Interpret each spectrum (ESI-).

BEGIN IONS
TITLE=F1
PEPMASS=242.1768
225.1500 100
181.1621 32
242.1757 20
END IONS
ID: C13H24NO3-; most likely C13H25NO3 as [M-H]-. No structure assigned. Class: Fatty Acyls. tR 9.7 min.
Possible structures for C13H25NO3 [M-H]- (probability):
  0.17 13-amino-13-oxotridecanoic acid, NC(=O)CCCCCCCCCCCC(=O)O (in silico)
  0.83 none of these
Assigned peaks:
  m/z 225.1500 C13H21O3- (loss of NH3)
  m/z 242.1757 C13H24NO3- precursor

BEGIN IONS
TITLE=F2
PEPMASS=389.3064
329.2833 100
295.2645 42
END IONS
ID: The ion is C25H41O3-. A better scan would help confirm this. tR 9.8 min.

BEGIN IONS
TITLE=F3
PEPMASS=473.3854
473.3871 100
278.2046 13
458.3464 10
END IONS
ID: Tentative composition C27H53O6-. Another ion of the same compound would help confirm this. tR 9.8 min.

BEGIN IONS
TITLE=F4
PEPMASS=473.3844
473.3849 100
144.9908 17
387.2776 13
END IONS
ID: Tentative composition C27H53O6-. Another ion of the same compound would help confirm this. tR 9.8 min.

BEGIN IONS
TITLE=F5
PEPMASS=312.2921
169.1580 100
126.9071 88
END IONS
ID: Tentative composition C19H38NO2-. A better scan would help confirm this. Much of the strong signal is not assigned to this ion. tR 9.9 min.

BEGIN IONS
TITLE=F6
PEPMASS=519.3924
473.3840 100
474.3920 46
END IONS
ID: Tentative composition C28H55O8-. tR 9.9 min.
Assigned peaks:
  m/z 473.3840 C27H53O6- (loss of CH2O2)

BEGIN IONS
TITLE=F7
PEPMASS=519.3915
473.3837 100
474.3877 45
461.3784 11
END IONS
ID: Tentative composition C28H55O8-. tR 10.1 min.
Assigned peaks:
  m/z 473.3837 C27H53O6- (loss of CH2O2)

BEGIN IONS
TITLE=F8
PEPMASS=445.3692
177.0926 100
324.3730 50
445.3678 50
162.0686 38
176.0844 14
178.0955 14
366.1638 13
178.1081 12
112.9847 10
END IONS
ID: C29H49O3-; most likely C29H50O3 as [M-H]-. No structure assigned. A better scan would help confirm this. tR 10.1 min.
Possible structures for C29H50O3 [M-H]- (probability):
  0.39 Tocopherylquinone, CC1=C(C)C(=O)C(CCC(C)(O)CCCC(C)CCCC(C)CCCC(C)C)=C(C)C1=O
  0.04 CC1=C(C)C2(O)OC(C)(CCCC(C)CCCC(C)CCCC(C)C)CCC2=C(C)C1=O
  0.04 CCCCCCCCCCCCCCCCC(C)(O)CCC1=C(C)C(=O)C(C)=C(C)C1=O
  0.53 none of these
Assigned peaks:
  m/z 162.0686 C10H10O2-•
  m/z 176.0844 C11H12O2-•
  m/z 177.0926 C11H13O2-
  m/z 445.3678 C29H49O3- precursor

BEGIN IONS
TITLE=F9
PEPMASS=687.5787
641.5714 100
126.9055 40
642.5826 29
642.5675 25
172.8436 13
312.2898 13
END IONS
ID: Reads as inorganic or metal-containing ion. tR 10.2 min.

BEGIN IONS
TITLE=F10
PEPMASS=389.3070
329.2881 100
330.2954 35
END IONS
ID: The ion is C25H41O3-. A better scan would help confirm this. tR 10.2 min.

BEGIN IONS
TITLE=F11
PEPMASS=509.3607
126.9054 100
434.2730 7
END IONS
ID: Tentative composition C27H54ClO6-. Another ion of the same compound would help confirm this. Much of the strong signal is not assigned to this ion. tR 10.2 min.

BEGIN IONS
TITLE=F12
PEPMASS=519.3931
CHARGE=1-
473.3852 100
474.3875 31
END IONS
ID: Tentative composition C28H55O8-. tR 10.2 min.
Assigned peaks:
  m/z 473.3852 C27H53O6- (loss of CH2O2)

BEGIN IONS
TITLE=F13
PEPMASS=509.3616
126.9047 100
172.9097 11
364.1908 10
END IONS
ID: Tentative composition C27H54ClO6-. Another ion of the same compound would help confirm this. Much of the strong signal is not assigned to this ion. tR 10.3 min.

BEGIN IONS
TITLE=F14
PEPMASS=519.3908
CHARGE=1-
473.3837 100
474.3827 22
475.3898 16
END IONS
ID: Tentative composition C28H55O8-. tR 10.3 min.
Assigned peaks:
  m/z 473.3837 C27H53O6- (loss of CH2O2)

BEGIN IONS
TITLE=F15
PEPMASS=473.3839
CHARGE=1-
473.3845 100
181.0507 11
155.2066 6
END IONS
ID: Tentative composition C27H53O6-. A better scan would help confirm this. tR 10.4 min.

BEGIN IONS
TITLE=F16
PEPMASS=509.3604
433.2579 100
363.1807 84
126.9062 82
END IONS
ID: Tentative composition C27H54ClO6-. Another ion of the same compound would help confirm this. Much of the strong signal is not assigned to this ion. tR 10.4 min.

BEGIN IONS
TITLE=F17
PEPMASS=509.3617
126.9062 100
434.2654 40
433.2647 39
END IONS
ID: Tentative composition C27H54ClO6-. Another ion of the same compound would help confirm this. Much of the strong signal is not assigned to this ion. tR 10.4 min.

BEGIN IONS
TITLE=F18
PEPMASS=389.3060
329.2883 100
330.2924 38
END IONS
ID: Tentative composition C25H41O3-. A better scan would help confirm this. Much of the strong signal is not assigned to this ion. tR 10.4 min.

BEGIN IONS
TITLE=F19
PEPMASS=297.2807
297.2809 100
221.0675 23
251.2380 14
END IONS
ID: The ion is C19H37O2-. A better scan would help confirm this. tR 10.5 min.

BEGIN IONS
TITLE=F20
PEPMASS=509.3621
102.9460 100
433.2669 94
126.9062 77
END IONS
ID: Tentative composition C33H49O4-. A better scan would help confirm this. Much of the strong signal is not assigned to this ion. tR 10.5 min.

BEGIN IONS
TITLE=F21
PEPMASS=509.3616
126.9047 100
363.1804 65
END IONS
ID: Tentative composition C33H49O4-. A better scan would help confirm this. Much of the strong signal is not assigned to this ion. tR 10.5 min.

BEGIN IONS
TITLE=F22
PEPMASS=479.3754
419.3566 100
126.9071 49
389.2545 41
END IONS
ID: The ion is C29H51O5-. A better scan would help confirm this. tR 10.6 min.

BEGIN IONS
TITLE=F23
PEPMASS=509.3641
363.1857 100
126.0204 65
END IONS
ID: Tentative composition C33H49O4-. A better scan would help confirm this. Much of the strong signal is not assigned to this ion. tR 10.6 min.

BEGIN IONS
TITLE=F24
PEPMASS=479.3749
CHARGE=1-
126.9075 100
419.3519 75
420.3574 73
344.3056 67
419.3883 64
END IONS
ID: The ion is C29H51O5-. A better scan would help confirm this. tR 10.6 min.

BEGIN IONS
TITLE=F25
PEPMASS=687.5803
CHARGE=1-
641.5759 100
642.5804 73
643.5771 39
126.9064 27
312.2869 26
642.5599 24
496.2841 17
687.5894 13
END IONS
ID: Reads as inorganic or metal-containing ion. tR 10.6 min.

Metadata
Organism or sample type: Asparagopsis taxiformis
Instrument: Bruker timsTOF
Study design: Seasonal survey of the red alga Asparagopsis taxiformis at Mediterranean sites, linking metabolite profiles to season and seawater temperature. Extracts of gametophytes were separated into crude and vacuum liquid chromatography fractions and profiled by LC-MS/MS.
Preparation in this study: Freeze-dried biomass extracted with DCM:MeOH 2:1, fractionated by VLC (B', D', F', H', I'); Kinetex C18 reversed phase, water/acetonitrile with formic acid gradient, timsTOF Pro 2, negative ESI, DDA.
Sampling year: 2022
Material: gametophyte thalli
Time: Fall
Project: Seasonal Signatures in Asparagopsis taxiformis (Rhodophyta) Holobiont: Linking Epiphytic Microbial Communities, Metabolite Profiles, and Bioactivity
